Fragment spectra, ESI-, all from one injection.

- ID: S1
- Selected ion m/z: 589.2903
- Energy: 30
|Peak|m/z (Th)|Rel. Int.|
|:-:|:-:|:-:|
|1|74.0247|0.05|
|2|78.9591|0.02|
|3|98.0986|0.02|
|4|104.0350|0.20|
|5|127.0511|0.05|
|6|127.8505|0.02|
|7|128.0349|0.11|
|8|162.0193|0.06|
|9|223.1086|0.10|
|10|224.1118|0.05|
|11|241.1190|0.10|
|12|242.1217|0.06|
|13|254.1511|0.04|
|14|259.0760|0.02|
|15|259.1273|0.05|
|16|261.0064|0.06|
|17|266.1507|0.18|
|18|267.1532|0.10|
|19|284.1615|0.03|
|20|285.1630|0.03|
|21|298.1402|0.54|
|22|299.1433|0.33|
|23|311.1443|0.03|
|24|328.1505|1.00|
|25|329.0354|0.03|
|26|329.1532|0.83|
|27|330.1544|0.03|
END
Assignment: Fragments with one fitting formula: 128.0349 C5H6NO3-, 127.0511 C5H7N2O2-, 104.0350 C3H6NO3-. It comes off at 3.2 min.

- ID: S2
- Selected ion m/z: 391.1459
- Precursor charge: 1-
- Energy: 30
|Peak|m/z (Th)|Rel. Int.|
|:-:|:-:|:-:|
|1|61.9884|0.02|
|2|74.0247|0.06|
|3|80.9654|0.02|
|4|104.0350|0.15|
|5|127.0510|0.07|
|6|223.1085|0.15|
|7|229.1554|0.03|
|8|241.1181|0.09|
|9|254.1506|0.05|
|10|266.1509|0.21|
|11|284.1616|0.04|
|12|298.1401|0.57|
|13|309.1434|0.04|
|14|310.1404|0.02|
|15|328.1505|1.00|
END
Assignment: Formula candidates: C14H23N4O9- (82% of fragment height). Top candidate: [M-H]- of C14H24N4O9. Assuming C14H23N4O9-: assigned ions: 298.1401 C13H20N3O5-, 284.1616 C13H22N3O4-, 266.1509 C13H20N3O3-, 254.1506 C12H20N3O3-, 241.1181 C11H17N2O4-, 223.1085 C11H15N2O3-, 127.0510 C5H7N2O2-, 104.0350 C3H6NO3-, 74.0247 C2H4NO2-. It comes off at 3.2 min.

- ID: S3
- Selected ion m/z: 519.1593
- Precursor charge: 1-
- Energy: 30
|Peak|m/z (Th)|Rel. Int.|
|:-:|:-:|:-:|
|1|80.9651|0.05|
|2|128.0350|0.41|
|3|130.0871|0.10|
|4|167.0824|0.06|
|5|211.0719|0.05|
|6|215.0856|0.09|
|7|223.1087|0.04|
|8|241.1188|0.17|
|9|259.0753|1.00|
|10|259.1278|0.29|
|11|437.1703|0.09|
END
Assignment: Best ion formula, uncertain: C20H31N4O8S2-. This ion alone may not settle the call. It comes off at 3.2 min.
Annotated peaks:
  80.9651 HO3S-
  128.0350 C5H6NO3-
  130.0871 C6H12NO2-
  167.0824 C8H11N2O2-
  211.0719 C9H11N2O4-
  241.1188 C11H17N2O4-
  259.1278 C15H19N2S-
  437.1703 C16H29N4O8S- (loss of C4H2S)

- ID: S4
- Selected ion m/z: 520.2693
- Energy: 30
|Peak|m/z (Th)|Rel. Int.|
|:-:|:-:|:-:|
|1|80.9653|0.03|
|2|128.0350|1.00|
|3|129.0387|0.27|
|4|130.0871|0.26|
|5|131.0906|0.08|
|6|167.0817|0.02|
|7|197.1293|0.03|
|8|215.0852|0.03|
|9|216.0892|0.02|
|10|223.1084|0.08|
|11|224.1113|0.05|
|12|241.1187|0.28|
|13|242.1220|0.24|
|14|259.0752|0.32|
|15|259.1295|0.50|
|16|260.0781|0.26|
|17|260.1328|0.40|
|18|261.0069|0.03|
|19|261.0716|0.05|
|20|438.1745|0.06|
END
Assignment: Composition C22H39N4O10-; not identified further. What was isolated is the M+1 isotope of that ion. It comes off at 3.2 min.

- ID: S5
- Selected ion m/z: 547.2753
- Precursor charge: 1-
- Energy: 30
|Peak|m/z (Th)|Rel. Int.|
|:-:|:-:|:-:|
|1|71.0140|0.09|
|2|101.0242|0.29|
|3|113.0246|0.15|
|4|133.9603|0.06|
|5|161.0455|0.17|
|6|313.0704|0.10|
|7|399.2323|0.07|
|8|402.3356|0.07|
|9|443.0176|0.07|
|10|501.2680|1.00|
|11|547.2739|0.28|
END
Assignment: Best ion formula, uncertain: C26H43O12-. It comes off at 3.2 min.
Annotated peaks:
  71.0140 C3H3O2-
  101.0242 C4H5O3-
  113.0246 C5H5O3-
  161.0455 C6H9O5-
  501.2680 C25H41O10- (loss of CH2O2)
  547.2739 precursor

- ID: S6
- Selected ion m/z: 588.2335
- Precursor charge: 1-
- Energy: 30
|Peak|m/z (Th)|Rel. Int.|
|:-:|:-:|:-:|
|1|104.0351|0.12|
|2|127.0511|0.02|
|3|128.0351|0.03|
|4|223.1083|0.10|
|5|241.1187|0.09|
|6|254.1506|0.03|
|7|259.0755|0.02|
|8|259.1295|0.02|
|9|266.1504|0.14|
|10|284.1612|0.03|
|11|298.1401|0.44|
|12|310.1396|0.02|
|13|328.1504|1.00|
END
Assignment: Formula candidates: C32H34N3O8- (97% of fragment height). Top candidate: [M-H]- of C32H35N3O8. Assuming C32H34N3O8-: peaks explained: 328.1504 C14H22N3O6-, 298.1401 C13H20N3O5-, 266.1504 C13H20N3O3-, 241.1187 C11H17N2O4-, 223.1083 C11H15N2O3-, 104.0351 C3H6NO3-. The spectrum may be mixed. It comes off at 3.2 min.

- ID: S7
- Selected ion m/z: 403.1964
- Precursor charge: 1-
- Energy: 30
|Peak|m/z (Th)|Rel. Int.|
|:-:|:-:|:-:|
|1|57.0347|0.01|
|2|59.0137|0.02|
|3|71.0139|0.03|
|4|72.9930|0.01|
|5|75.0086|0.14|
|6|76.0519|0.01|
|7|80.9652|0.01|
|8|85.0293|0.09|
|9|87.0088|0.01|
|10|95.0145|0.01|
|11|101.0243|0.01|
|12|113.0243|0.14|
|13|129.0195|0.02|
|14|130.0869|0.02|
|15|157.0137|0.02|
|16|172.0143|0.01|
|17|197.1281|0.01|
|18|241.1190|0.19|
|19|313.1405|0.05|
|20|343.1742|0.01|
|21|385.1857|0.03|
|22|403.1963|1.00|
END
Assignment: Likely formula C19H32O9 ([M-H]-, ion C19H31O9-). It comes off at 3.3 min.
Annotated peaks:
  57.0347 C3H5O-
  59.0137 C2H3O2-
  71.0139 C3H3O2-
  72.9930 C2HO3-
  75.0086 C2H3O3-
  85.0293 C4H5O2-
  87.0088 C3H3O3-
  95.0145 C5H3O2-
  101.0243 C4H5O3-
  113.0243 C5H5O3-
  129.0195 C5H5O4-
  157.0137 C6H5O5-
  385.1857 C19H29O8- (loss of H2O)
  403.1963 precursor

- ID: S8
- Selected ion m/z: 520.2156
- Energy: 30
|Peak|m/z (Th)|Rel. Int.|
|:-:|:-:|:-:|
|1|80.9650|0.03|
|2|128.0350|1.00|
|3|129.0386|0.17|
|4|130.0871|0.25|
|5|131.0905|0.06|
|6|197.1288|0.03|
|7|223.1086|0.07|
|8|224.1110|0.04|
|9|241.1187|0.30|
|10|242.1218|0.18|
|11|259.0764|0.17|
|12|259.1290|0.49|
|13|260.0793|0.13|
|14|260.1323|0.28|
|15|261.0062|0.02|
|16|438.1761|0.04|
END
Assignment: Fragments with one fitting formula: 130.0871 C6H12NO2-, 128.0350 C5H6NO3-. The spectrum may be mixed. It comes off at 3.2 min.

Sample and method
Sample origin: Mus musculus
Acquired on: Thermo Orbitrap Exploris 120
Run details: extract: 80% methanol-water; strain: C57BL/6J; dose: 12 mg/kg; treatment: sodium fluoride (gavage); material: ileal contents; time: 8 weeks
Project: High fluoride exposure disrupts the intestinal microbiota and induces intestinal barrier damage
